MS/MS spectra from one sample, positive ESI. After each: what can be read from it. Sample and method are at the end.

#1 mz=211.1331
TALL [>33%]	112.0475 / 151.1119 [C10H15O+ loss of C2H4O2]
MEDIUM [8-33%]	107.0856 [C8H11+ loss of C4H8O3] / 111.0441 [C6H7O2+ loss of C6H12O] / 119.0856 [C9H11+ loss of C3H8O3] / 123.1169 [C9H15+ loss of C3H4O3] / 133.1012 [C10H13+ loss of C2H6O3] / 135.1168 [C10H15+ loss of C2H4O3] / 147.1169 [C11H15+ loss of CH2O2 + H2O] / 193.1224 [C12H17O2+ loss of H2O]
Call: Likely formula C12H18O3 ([M+H]+, ion C12H19O3+). RT = 423 s.
Structure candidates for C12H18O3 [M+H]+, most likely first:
0.14 Jasmonic acid, CCC=CCC1C(=O)CCC1CC(=O)O
0.86 other

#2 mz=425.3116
TALL [>33%]	117.0911 [C6H13O2+]
MEDIUM [8-33%]	115.0755 [C6H11O2+] / 175.1330 [C9H19O3+]
SHORT [<8%]	99.0806 [C6H11O+] / 233.1755 [C12H25O4+ loss of C9H20O4] / 241.1222 / 287.1286 / 301.1432 / 315.1222 / 347.1493
Call: Tentatively PPG (7), CC(O)COC(C)COC(C)COC(C)COC(C)COC(C)COC(C)CO (C21H44O8, [M+H]+). Class: Organooxygen compounds. RT = 425 s.
Structure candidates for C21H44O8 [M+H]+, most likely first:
0.54 PPG (7), CC(O)COC(C)COC(C)COC(C)COC(C)COC(C)COC(C)CO
0.17 CC(O)COCC(C)OCC(C)OCC(C)OCC(C)OCC(C)OCC(C)O
0.29 other

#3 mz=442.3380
TALL [>33%]	117.0910 [C6H13O2+] / 175.1329 [C9H19O3+]
MEDIUM [8-33%]	115.0754 [C6H11O2+] / 233.1749 [C12H25O4+] / 425.3111 [C21H45O8+ loss of NH3]
SHORT [<8%]	99.0805 [C6H11O+]
Call: [M+NH4]+ of C21H44O8, probably PPG (7), CC(O)COC(C)COC(C)COC(C)COC(C)COC(C)COC(C)CO. Class: Organooxygen compounds. RT = 426 s.
Structure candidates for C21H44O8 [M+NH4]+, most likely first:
0.76 PPG (7), CC(O)COC(C)COC(C)COC(C)COC(C)COC(C)COC(C)CO
0.04 CC(O)COCC(C)OCC(C)OCC(C)OCC(C)OCC(C)OCC(C)O
0.20 other

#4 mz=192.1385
TALL [>33%]	119.0492 [C8H7O+ (*C(=O)c1cccc(C)c1)] / 192.1384 [C12H18NO+ precursor]
MEDIUM [8-33%]	132.0808 [C9H10N+ loss of C3H8O] / 174.0913
SHORT [<8%]	91.0543 [C7H7+ (*c1cccc(C)c1)] / 100.0757 [C5H10NO+ (*C(=O)N(CC)CC)] / 150.0913 [C9H12NO+ loss of C3H6]
Call: [M+H]+ of C12H17NO, probably DEET, CCN(CC)C(=O)c1cccc(C)c1. Class: Benzene and substituted derivatives. RT = 429 s.
Structure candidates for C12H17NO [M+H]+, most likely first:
0.90 DEET, CCN(CC)C(=O)c1cccc(C)c1
0.10 other

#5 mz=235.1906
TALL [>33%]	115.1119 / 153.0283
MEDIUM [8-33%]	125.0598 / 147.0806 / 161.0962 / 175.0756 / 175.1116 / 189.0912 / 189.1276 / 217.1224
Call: Likely formula C12H26O4 ([M+H]+, ion C12H27O4+). RT = 429 s

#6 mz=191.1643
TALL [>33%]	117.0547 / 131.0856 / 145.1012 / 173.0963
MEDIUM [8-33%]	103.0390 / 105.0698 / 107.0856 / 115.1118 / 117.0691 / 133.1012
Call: Ion formula probably C10H23O3+. Much of the strong signal is not assigned to this ion. RT = 433 s

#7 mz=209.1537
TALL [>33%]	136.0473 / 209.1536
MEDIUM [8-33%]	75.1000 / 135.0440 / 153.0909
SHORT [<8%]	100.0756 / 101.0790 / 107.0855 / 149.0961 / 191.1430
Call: Likely formula C13H20O2 ([M+H]+, ion C13H21O2+). RT = 441 s

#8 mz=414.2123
TALL [>33%]	171.1492 / 199.1443 / 287.1279 [C17H19O4+ loss of C3H13NO4] / 298.2124 / 301.1435 [C18H21O4+ loss of C2H11NO4] / 319.1543 [C18H23O5+ loss of C2H9NO3] / 333.1700 [C19H25O5+ loss of CH7NO3] / 347.1493 [C19H23O6+ loss of CH9NO2] / 365.1602 [C19H25O7+ loss of CH7NO] / 379.1753 [C20H27O7+ loss of H2O + NH3]
Call: Likely formula C20H28O8 ([M+NH4]+, ion C20H32NO8+). RT = 445 s

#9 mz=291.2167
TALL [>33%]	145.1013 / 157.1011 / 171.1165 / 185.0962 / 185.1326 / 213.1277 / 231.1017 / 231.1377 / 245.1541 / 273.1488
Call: Ion formula probably C15H31O5+. A better scan would help confirm this. RT = 450 s

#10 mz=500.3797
TALL [>33%]	117.0910 [C6H13O2+] / 175.1329 [C9H19O3+]
MEDIUM [8-33%]	115.0754 [C6H11O2+] / 233.1747 [C12H25O4+]
SHORT [<8%]	483.3533 [C24H51O9+ loss of NH3]
Call: [M+NH4]+ of C24H50O9, probably PPG (8), CC(O)COC(C)COC(C)COC(C)COC(C)COC(C)COC(C)COC(C)CO. Class: Organooxygen compounds. RT = 461 s.
Structure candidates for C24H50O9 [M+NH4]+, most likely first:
0.77 PPG (8), CC(O)COC(C)COC(C)COC(C)COC(C)COC(C)COC(C)COC(C)CO
0.05 OCCCOCCCOCCCOCCCOCCCOCCCOCCCOCCCO
0.04 CC(O)COC(C)COC(C)COC(C)COCC(C)OCC(C)OCC(C)OCC(C)O
0.14 other

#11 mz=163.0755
TALL [>33%]	163.0753 [C10H11O2+ precursor]
MEDIUM [8-33%]	105.0336 [C7H5O+ loss of C3H6O]
SHORT [<8%]	105.0699 [C8H9+ loss of C2H2O2] / 107.0491 [C7H7O+ loss of C3H4O] / 107.0855 [C8H11+ loss of C2O2] / 133.0284 [C8H5O2+ loss of C2H6] / 135.0440 [C8H7O2+ loss of C2H4] / 135.0804 [C9H11O+ loss of CO] / 145.0648 [C10H9O+ loss of H2O] / 145.1011
Call: The ion is C10H11O2+. A better scan would help confirm this. RT = 462 s

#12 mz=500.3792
TALL [>33%]	117.0910 [C6H13O2+] / 175.1329 [C9H19O3+]
MEDIUM [8-33%]	115.0754 [C6H11O2+] / 233.1748 [C12H25O4+]
SHORT [<8%]	99.0804 [C6H11O+]
Call: [M+NH4]+ of C24H50O9, probably PPG (8), CC(O)COC(C)COC(C)COC(C)COC(C)COC(C)COC(C)COC(C)CO. Class: Organooxygen compounds. RT = 467 s.
Structure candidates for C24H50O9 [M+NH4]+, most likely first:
0.77 PPG (8), CC(O)COC(C)COC(C)COC(C)COC(C)COC(C)COC(C)COC(C)CO
0.05 OCCCOCCCOCCCOCCCOCCCOCCCOCCCOCCCO
0.04 CC(O)COC(C)COC(C)COC(C)COCC(C)OCC(C)OCC(C)OCC(C)O
0.14 other

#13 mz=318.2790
TALL [>33%]	91.0543 [C7H7+] / 318.2791 [C21H36NO+ precursor]
MEDIUM [8-33%]	226.2166 [C14H28NO+ loss of C7H8]
SHORT [<8%]	99.0441 / 157.0860 / 170.1170 / 185.0812 / 191.1064 / 251.1277 / 269.1380
Call: Likely formula C21H36NO ([M]+, ion C21H36NO+). RT = 475 s.
Structure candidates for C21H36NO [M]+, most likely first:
0.18 CC(=O)CCCCCCCCCC[N+](C)(C)Cc1ccccc1 (in silico)
0.82 other

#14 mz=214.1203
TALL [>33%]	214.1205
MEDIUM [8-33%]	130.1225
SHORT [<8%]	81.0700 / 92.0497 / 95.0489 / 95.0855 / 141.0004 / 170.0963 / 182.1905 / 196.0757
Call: Ion formula probably C12H17NNaO+. A better scan would help confirm this. RT = 484 s

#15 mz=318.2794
TALL [>33%]	91.0542 [C7H7+] / 318.2790 [C21H36NO+ precursor]
MEDIUM [8-33%]	226.2165 [C14H28NO+ loss of C7H8]
SHORT [<8%]	158.1539 [C9H20NO+ loss of C12H16] / 159.1574 / 160.1600 / 185.0807 / 219.1380 / 237.1481 / 269.1745
Call: Likely formula C21H36NO ([M]+, ion C21H36NO+). RT = 487 s.
Structure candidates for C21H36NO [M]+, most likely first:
0.10 CC(=O)CCCCCCCCCC[N+](C)(C)Cc1ccccc1 (in silico)
0.90 other

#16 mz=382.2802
TALL [>33%]	99.0440 [C5H7O2+] / 143.0702 [C7H11O3+]
MEDIUM [8-33%]	75.0443 [C3H7O2+] / 85.0285 [C4H5O2+] / 87.0441 [C4H7O2+] / 101.0597 [C5H9O2+] / 111.0440 [C6H7O2+] / 125.0596 [C7H9O2+] / 175.0965 [C8H15O4+] / 191.1641 [C10H23O3+ loss of C8H17NO4]
Call: Likely formula C18H36O7 ([M+NH4]+, ion C18H40NO7+). RT = 490 s

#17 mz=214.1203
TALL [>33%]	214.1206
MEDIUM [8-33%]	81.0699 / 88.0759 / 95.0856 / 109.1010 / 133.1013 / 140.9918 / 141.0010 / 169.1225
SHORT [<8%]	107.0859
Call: By mass alone: 169.1225 C10H17O2+, 133.1013 C10H13+, 109.1010 C8H13+, 107.0859 C8H11+, 95.0856 C7H11+, 88.0759 C4H10NO+, 81.0699 C6H9+. No formula scored well. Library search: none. RT = 491 s

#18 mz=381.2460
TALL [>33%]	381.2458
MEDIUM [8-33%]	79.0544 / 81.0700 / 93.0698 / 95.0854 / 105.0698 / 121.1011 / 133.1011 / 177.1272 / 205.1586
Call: Ranked ion formulas (unconfirmed): C22H37O3S+ (100% of fragment height). If C22H37O3S+: fragments: 205.1586 C14H21O+, 177.1272 C12H17O+, 133.1011 C10H13+, 121.1011 C9H13+, 105.0698 C8H9+, 95.0854 C7H11+, 93.0698 C7H9+, 81.0700 C6H9+, 79.0544 C6H7+. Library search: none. RT = 493 s

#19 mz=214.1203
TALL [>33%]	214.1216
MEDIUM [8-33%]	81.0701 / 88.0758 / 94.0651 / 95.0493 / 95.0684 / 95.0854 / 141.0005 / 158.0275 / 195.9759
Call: By mass alone: 95.0854 C7H11+, 95.0493 C6H7O+, 94.0651 C6H8N+, 88.0758 C4H10NO+, 81.0701 C6H9+. No formula scored well. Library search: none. RT = 497 s

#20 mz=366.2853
TALL [>33%]	99.0804 [C6H11O+] / 115.0754 [C6H11O2+] / 157.1222 [C9H17O2+] / 271.1337 / 303.1956 / 317.1380 / 331.1534 / 331.1906 / 349.1639 / 349.2016
Call: Likely formula C18H36O6 ([M+NH4]+, ion C18H40NO6+). RT = 507 s

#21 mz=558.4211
TALL [>33%]	117.0909 [C6H13O2+] / 175.1328 [C9H19O3+]
MEDIUM [8-33%]	115.0753 [C6H11O2+] / 233.1746 [C12H25O4+]
SHORT [<8%]	87.0441 [C4H7O2+] / 99.0804 [C6H11O+] / 101.0962 [C6H13O+]
Call: Tentatively PPG (9), CC(O)COC(C)COC(C)COC(C)COC(C)COC(C)COC(C)COC(C)COC(C)CO (C27H56O10, [M+NH4]+). Class: Organooxygen compounds. RT = 511 s.
Structure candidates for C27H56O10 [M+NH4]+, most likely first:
0.67 PPG (9), CC(O)COC(C)COC(C)COC(C)COC(C)COC(C)COC(C)COC(C)COC(C)CO
0.33 other

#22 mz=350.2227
TALL [>33%]	350.2226 [C22H28N3O+ precursor]
MEDIUM [8-33%]	100.1120 [C6H14N+] / 223.1229 [C15H15N2+ loss of C7H13NO]
SHORT [<8%]	106.0651 [C7H8N+]
Call: Ion formula probably C22H28N3O+. RT = 515 s

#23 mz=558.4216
TALL [>33%]	117.0910 [C6H13O2+] / 175.1330 [C9H19O3+]
MEDIUM [8-33%]	99.0805 [C6H11O+] / 115.0753 [C6H11O2+] / 233.1744 [C12H25O4+]
SHORT [<8%]	87.0441 [C4H7O2+] / 89.0598 [C4H9O2+] / 97.0648 [C6H9O+] / 101.0960 [C6H13O+] / 117.0546 [C5H9O3+]
Call: Tentatively PPG (9), CC(O)COC(C)COC(C)COC(C)COC(C)COC(C)COC(C)COC(C)COC(C)CO (C27H56O10, [M+NH4]+). Class: Organooxygen compounds. RT = 517 s.
Structure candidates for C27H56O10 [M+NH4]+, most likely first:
0.64 PPG (9), CC(O)COC(C)COC(C)COC(C)COC(C)COC(C)COC(C)COC(C)COC(C)CO
0.36 other

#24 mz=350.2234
TALL [>33%]	350.2229 [C22H28N3O+ precursor]
MEDIUM [8-33%]	100.1121 [C6H14N+] / 115.0754 / 223.1231 [C15H15N2+ loss of C7H13NO]
SHORT [<8%]	83.0493 [C5H7O+] / 101.0598 / 133.0858 / 200.1646 / 333.1740 / 333.1996
Call: Ion formula probably C22H28N3O+. A better scan would help confirm this. RT = 527 s

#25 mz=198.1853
TALL [>33%]	116.1069 [C6H14NO+ loss of C6H10] / 198.1851 [C12H24NO+ precursor]
MEDIUM [8-33%]	180.0736
SHORT [<8%]	83.0856 [C6H11+ loss of C6H13NO] / 152.0787
Call: Tentatively N-cyclohexylhexanamide, CCCCCC(=O)NC1CCCCC1 (C12H23NO, [M+H]+). RT = 532 s.
Structure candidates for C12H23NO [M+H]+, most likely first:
0.59 N-cyclohexylhexanamide, CCCCCC(=O)NC1CCCCC1
0.41 other

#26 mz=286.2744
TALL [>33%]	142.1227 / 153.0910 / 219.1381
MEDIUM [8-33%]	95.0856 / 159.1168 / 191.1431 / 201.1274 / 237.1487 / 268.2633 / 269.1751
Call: The ion is C17H36NO2+. RT = 564 s

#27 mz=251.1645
TALL [>33%]	98.9842 / 111.0441 [C6H7O2+ loss of C9H16O] / 129.0546 [C6H9O3+ loss of C9H14] / 135.0804 [C9H11O+ loss of C6H12O2] / 191.1430 [C13H19O+ loss of C2H4O2] / 209.2094 / 219.1381 [C14H19O2+ loss of CH4O] / 251.1645 [C15H23O3+ precursor]
MEDIUM [8-33%]	101.0597 [C5H9O2+ loss of C10H14O] / 159.1168 [C12H15+ loss of C3H8O3]
Call: The ion is C15H23O3+. RT = 566 s

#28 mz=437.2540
TALL [>33%]	109.1013 [C8H13+] / 135.1168 [C10H15+] / 137.0961 [C9H13O+] / 163.1118 [C11H15O+] / 165.1275 [C11H17O+] / 171.1017 [C9H15O3+] / 295.1635
MEDIUM [8-33%]	145.1012 [C11H13+] / 147.1168 [C11H15+] / 294.1600
Call: Likely formula C24H36O7 ([M+H]+, ion C24H37O7+). RT = 594 s

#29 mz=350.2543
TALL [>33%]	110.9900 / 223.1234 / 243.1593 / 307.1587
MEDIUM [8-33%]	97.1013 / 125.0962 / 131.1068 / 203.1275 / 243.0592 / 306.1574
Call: The ion is C17H36NO6+. A better scan would help confirm this. RT = 599 s

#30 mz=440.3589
TALL [>33%]	115.1118 [C7H15O+] / 173.1537 [C10H21O2+] / 263.1046
MEDIUM [8-33%]	83.0857 [C6H11+] / 89.0598 [C4H9O2+] / 111.0441 [C6H7O2+] / 115.0755 [C6H11O2+] / 117.0910 [C6H13O2+] / 133.0860 [C6H13O3+] / 235.0733
Call: Likely formula C22H46O7 ([M+NH4]+, ion C22H50NO7+). Class: Organooxygen compounds. RT = 605 s

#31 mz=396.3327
TALL [>33%]	89.0598 [C4H9O2+] / 133.0860 [C6H13O3+] / 239.1491 [C10H23O6+ loss of C10H23N]
MEDIUM [8-33%]	85.1014 [C6H13+] / 177.1124 [C8H17O4+] / 379.3062 [C20H43O6+ loss of NH3]
SHORT [<8%]	93.0699 [C7H9+] / 95.0856 [C7H11+] / 109.1013 [C8H13+] / 119.0855 [C9H11+]
Call: Likely formula C20H42O6 ([M+NH4]+, ion C20H46NO6+). Class: Organooxygen compounds. A better scan would help confirm this. RT = 618 s.
Structure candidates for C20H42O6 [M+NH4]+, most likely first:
0.15 2-[2-[2-[2-(2-decoxyethoxy)ethoxy]ethoxy]ethoxy]ethanol, CCCCCCCCCCOCCOCCOCCOCCOCCO
0.85 other

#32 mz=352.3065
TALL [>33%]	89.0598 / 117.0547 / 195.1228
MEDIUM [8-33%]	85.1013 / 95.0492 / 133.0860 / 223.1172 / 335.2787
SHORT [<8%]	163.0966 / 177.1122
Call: Neutral losses: NH3 to 335.2787. By mass alone: 133.0860 C6H13O3+, 117.0547 C5H9O3+, 95.0492 C6H7O+, 89.0598 C4H9O2+, 85.1013 C6H13+. Commonly read as 133.0860 (polyethylene glycol unit), 89.0598 (polyethylene glycol unit), though other structures fit. No formula scored well. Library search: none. RT = 618 s

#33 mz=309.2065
TALL [>33%]	85.0284 [C4H5O2+] / 115.0388 [C5H7O3+ loss of C13H22O] / 175.1115 [C12H15O+ loss of C6H14O3] / 221.1171 [C13H17O3+ loss of C5H12O]
MEDIUM [8-33%]	87.0440 [C4H7O2+] / 161.0959 [C11H13O+ loss of C7H16O3] / 165.0545 [C9H9O3+ loss of C9H20O] / 193.1221 [C12H17O2+ loss of C6H12O2] / 203.1063 / 253.1432 [C14H21O4+ loss of C4H8]
Call: Likely formula C18H28O4 ([M+H]+, ion C18H29O4+). RT = 618 s

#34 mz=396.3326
TALL [>33%]	89.0599 [C4H9O2+] / 133.0860 [C6H13O3+] / 186.1490 [C10H20NO2+] / 239.1490 [C10H23O6+ loss of C10H23N]
MEDIUM [8-33%]	85.1014 [C6H13+] / 107.0856 [C8H11+] / 109.1014 [C8H13+] / 133.1010 [C10H13+] / 154.1228 [C9H16NO+] / 379.3058 [C20H43O6+ loss of NH3]
Call: Ion formula probably C20H46NO6+. Class: Organooxygen compounds. A better scan would help confirm this. RT = 624 s

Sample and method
Source given for the study: environmental samples
Instrument: Q Exactive
Study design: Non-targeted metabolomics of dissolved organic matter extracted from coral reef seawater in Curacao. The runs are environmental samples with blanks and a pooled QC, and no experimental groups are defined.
Preparation in this study: DOM extracted from seawater by solid-phase extraction (PPL cartridges); analysed by LC-MS on a Q Exactive.
Sample: material: coral reef seawater dissolved organic matter; method: Q Exactive LC-MS; setting: coral reef; extract: solid-phase extraction (PPL)
Title: DOM - Curacao Coral Reef
Tags: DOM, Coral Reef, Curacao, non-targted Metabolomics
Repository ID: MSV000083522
